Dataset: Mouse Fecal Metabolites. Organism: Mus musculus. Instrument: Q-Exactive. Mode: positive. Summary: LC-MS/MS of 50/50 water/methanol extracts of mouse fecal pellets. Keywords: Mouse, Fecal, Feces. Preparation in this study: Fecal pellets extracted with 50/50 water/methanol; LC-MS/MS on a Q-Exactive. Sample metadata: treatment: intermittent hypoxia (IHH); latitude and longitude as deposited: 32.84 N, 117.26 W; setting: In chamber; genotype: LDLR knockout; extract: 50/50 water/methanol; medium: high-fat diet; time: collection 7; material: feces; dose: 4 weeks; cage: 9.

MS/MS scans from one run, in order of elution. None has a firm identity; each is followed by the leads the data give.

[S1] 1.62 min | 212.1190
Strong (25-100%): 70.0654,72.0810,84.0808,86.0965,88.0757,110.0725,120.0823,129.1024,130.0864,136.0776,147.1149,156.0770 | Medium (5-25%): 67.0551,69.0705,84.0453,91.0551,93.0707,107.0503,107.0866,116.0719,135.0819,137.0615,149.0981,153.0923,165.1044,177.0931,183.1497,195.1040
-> By mass alone: 86.0965 C5H12N+, 84.0808 C5H10N+, 70.0654 C4H8N+. Often a marker: 86.0965 (leucine or isoleucine immonium), 84.0808 (lysine or pipecolate immonium), 70.0654 (proline immonium); isomers are possible.

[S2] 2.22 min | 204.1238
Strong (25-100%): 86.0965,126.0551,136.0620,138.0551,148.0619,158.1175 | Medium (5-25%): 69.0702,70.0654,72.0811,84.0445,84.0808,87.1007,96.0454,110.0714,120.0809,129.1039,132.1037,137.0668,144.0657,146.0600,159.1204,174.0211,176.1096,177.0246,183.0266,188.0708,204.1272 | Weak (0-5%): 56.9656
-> Assigned ions: 158.1175 C8H16NO2+, 138.0551 C7H8NO2+, 126.0551 C6H8NO2+, 86.0965 C5H12N+. Best ion formula, uncertain: C9H18NO4+.

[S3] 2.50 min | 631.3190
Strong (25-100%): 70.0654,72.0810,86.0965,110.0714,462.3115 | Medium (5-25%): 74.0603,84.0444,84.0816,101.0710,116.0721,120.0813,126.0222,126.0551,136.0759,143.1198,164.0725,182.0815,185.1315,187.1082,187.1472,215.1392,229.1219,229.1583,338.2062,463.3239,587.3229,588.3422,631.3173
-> By mass alone: 86.0965 C5H12N+, 72.0810 C4H10N+, 70.0654 C4H8N+. Often a marker: 86.0965 (leucine or isoleucine immonium), 70.0654 (proline immonium); isomers are possible.

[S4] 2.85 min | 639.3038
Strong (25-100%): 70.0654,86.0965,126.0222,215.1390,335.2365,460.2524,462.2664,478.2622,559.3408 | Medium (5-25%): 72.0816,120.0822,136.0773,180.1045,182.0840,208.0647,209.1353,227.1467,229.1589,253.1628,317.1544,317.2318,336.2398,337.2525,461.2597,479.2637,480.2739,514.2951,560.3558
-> By mass alone: 86.0965 C5H12N+, 72.0816 C4H10N+, 70.0654 C4H8N+. Often a marker: 86.0965 (leucine or isoleucine immonium), 70.0654 (proline immonium); isomers are possible.

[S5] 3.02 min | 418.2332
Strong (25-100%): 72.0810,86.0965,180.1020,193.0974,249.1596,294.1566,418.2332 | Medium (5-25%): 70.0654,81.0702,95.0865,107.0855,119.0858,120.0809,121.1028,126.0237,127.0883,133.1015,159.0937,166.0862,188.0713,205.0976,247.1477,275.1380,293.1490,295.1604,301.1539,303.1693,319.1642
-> By mass alone: 86.0965 C5H12N+, 72.0810 C4H10N+, 70.0654 C4H8N+. Often a marker: 86.0965 (leucine or isoleucine immonium); isomers are possible.

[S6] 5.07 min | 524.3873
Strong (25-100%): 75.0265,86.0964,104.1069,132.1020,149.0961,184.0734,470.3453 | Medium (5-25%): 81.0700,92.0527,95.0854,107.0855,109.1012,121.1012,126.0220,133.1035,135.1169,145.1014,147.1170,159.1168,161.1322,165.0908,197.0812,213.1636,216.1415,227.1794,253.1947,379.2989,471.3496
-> By mass alone: 104.1069 C5H14NO+, 86.0964 C5H12N+, 81.0700 C6H9+. Often a marker: 104.1069 (choline); isomers are possible.

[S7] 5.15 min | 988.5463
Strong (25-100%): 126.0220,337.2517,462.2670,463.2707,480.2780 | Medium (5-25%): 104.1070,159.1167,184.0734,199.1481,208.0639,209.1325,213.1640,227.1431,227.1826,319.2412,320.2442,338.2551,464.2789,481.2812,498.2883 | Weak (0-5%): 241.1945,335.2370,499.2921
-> By mass alone: 159.1167 C12H15+, 104.1070 C5H14NO+.

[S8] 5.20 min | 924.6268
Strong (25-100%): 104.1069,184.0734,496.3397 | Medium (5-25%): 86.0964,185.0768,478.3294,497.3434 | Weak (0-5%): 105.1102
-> By mass alone: 104.1069 C5H14NO+, 86.0964 C5H12N+. Often a marker: 104.1069 (choline); isomers are possible.

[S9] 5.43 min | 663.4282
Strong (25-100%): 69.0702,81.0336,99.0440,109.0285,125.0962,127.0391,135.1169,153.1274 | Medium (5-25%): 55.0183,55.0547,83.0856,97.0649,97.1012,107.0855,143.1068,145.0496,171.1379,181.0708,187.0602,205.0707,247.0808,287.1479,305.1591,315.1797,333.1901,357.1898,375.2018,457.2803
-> Candidate ion formulas, none certain: C34H63O12+, score 0.12. By mass alone: 135.1169 C10H15+, 97.1012 C7H13+, 69.0702 C5H9+.

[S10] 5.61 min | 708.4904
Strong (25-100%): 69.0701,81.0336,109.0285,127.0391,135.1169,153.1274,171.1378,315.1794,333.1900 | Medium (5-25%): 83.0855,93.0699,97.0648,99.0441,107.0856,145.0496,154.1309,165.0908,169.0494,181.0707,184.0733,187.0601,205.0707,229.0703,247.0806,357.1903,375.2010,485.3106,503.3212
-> Best ion formula, uncertain: C36H70NO12+. Another ion of the same compound would help confirm this.

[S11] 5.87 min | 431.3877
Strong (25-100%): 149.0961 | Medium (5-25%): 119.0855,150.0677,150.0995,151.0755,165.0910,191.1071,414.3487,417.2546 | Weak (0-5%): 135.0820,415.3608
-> Assigned ions: 151.0755 C9H11O2+, 149.0961 C10H13O+. Ion C29H51O2+, likely [M+H]+ of C29H50O2; structure open.

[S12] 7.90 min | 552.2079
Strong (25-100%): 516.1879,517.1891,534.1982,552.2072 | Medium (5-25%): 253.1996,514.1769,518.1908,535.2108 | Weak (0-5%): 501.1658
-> Precursor loses H2O to 534.1982, 2 H2O to 516.1879.
